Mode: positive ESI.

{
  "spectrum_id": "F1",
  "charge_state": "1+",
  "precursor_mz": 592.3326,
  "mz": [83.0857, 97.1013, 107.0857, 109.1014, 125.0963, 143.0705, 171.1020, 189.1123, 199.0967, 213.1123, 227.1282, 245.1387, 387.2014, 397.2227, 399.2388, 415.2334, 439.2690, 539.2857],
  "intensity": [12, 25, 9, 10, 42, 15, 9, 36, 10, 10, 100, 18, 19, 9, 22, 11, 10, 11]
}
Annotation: Ion formula probably C28H50NO12+. It comes off at 293 s.

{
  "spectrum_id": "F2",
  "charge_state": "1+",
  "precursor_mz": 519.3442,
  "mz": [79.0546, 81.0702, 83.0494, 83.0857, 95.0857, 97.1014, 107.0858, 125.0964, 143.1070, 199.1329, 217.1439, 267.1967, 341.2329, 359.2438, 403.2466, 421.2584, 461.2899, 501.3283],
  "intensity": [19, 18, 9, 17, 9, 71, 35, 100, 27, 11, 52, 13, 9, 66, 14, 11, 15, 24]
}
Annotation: By mass alone: 143.1070 C8H15O2+, 107.0858 C8H11+, 97.1014 C7H13+, 95.0857 C7H11+, 83.0857 C6H11+, 83.0494 C5H7O+, 81.0702 C6H9+, 79.0546 C6H7+. No confident formula. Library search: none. It comes off at 294 s.

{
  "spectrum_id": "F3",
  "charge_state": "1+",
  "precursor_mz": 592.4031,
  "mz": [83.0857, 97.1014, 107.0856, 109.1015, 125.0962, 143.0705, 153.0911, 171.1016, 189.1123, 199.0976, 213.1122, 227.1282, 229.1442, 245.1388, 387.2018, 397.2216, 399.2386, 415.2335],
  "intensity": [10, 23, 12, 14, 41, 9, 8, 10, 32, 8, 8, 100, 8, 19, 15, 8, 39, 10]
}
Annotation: By mass alone: 171.1016 C9H15O3+, 143.0705 C7H11O3+, 109.1015 C8H13+, 107.0856 C8H11+, 97.1014 C7H13+, 83.0857 C6H11+. No confident formula. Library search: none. It comes off at 294 s.

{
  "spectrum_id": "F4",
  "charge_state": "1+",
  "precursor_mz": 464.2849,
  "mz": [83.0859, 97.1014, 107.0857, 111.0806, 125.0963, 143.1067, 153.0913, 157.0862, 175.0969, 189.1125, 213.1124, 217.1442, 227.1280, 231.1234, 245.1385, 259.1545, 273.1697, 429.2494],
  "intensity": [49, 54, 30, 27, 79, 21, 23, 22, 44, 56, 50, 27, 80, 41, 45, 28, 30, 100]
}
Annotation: Ion formula probably C22H42NO9+. It comes off at 295 s.

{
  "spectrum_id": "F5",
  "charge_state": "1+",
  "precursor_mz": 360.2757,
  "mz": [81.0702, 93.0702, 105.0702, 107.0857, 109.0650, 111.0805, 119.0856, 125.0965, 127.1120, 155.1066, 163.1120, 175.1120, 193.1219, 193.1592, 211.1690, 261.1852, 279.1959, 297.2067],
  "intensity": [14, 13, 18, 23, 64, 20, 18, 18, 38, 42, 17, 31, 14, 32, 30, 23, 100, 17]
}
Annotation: Ion formula probably C19H38NO5+. This spectrum alone may not be enough to confirm it. Confidence 0.59. It comes off at 296 s.

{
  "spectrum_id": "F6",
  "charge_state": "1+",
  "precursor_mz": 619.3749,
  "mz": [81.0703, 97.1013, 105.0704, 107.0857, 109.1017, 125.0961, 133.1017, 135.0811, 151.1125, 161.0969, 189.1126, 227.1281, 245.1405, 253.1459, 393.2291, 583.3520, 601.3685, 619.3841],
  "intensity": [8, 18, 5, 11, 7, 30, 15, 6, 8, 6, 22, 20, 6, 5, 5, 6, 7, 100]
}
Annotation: Mass differences fit 2 H2O to 583.3520. By mass alone: 151.1125 C10H15O+, 133.1017 C10H13+, 109.1017 C8H13+, 107.0857 C8H11+, 105.0704 C8H9+, 97.1013 C7H13+, 81.0703 C6H9+. Formula candidates: C37H51N2O6+, score 0.21. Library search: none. It comes off at 297 s.

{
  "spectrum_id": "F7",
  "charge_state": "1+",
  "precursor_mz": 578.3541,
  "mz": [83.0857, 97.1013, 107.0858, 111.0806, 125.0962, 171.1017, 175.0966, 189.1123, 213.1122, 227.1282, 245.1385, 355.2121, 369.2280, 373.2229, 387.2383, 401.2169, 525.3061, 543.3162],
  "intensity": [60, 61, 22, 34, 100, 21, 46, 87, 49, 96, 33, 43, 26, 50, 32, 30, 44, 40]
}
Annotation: Mass differences fit H2O + NH3 to 543.3162. Ion formula probably C28H52NO11+. It comes off at 297 s.

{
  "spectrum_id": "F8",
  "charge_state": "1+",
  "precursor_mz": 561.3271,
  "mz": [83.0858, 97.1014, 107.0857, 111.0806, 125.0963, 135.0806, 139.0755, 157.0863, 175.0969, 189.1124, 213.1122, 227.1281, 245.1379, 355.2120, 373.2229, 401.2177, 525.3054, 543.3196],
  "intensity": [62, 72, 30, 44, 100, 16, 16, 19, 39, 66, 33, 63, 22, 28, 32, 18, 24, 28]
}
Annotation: Mass differences fit 2 H2O to 525.3054. Ion formula probably C28H49O11+. It comes off at 297 s.

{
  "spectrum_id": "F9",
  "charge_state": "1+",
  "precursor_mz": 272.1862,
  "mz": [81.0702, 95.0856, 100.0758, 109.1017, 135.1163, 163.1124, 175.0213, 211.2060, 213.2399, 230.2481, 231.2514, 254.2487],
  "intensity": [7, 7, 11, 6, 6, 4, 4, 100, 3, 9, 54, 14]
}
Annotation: Ion formula C14H26NO4+; adduct and structure open. A better scan would help confirm this. Some main peaks are unassigned, so the spectrum may be mixed. It comes off at 298 s.

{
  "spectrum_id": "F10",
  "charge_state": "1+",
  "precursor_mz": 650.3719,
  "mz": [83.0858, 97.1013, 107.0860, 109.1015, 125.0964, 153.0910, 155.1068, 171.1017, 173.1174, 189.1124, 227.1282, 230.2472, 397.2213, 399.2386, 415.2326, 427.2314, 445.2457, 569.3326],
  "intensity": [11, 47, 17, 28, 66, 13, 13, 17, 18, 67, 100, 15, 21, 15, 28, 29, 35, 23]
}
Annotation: By mass alone: 173.1174 C9H17O3+, 171.1017 C9H15O3+, 155.1068 C9H15O2+, 109.1015 C8H13+, 107.0860 C8H11+, 97.1013 C7H13+, 83.0858 C6H11+. No confident formula. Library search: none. It comes off at 300 s.

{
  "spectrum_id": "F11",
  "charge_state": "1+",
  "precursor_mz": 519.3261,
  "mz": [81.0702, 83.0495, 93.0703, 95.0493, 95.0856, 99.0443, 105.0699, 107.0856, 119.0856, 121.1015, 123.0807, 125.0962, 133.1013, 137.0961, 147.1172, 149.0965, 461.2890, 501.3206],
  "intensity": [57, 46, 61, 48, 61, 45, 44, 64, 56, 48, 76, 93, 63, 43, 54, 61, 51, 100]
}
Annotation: By mass alone: 149.0965 C10H13O+, 147.1172 C11H15+, 133.1013 C10H13+, 119.0856 C9H11+, 107.0856 C8H11+, 95.0856 C7H11+, 93.0703 C7H9+, 81.0702 C6H9+. No confident formula. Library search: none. It comes off at 300 s.

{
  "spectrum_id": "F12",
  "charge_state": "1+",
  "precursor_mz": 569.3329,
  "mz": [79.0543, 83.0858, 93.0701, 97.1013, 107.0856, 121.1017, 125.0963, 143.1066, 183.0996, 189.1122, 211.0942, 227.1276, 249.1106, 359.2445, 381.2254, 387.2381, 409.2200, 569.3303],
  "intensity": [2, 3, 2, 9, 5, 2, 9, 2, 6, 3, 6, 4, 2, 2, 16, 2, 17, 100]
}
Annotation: Ion formula probably C28H50NaO10+. It comes off at 301 s.

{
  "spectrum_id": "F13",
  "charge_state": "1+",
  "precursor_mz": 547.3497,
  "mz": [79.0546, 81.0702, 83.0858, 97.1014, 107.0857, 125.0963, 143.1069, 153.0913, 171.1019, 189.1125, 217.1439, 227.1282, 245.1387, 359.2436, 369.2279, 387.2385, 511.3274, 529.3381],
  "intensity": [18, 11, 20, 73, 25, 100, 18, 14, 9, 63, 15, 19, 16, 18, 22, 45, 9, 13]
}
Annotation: Mass differences fit H2O to 529.3381. C28H51O10+; most likely C28H50O10 as [M+H]+. No structure assigned. Confidence 0.84. It comes off at 302 s.

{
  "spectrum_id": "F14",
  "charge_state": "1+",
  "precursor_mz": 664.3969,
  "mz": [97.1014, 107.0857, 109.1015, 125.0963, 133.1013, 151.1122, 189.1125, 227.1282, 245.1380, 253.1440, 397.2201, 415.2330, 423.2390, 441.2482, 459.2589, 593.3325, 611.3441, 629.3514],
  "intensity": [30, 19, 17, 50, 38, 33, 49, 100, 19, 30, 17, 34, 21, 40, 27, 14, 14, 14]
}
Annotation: By mass alone: 151.1122 C10H15O+, 133.1013 C10H13+, 109.1015 C8H13+, 107.0857 C8H11+, 97.1014 C7H13+. Formula candidates: C38H54N3O7+, score 0.12. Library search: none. It comes off at 302 s.

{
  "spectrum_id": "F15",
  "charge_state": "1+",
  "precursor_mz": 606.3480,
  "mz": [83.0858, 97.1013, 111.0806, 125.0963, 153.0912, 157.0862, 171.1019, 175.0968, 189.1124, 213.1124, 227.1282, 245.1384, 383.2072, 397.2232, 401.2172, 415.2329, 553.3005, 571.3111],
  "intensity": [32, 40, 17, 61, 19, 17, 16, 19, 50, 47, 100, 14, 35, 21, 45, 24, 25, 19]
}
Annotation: Mass differences fit H2O + NH3 to 571.3111. Ion formula probably C29H52NO12+. It comes off at 303 s.

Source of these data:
Source given for the study: Homo sapiens
MS platform: Q Exactive
Sample: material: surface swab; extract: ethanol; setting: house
Study: Homechem LCMS data
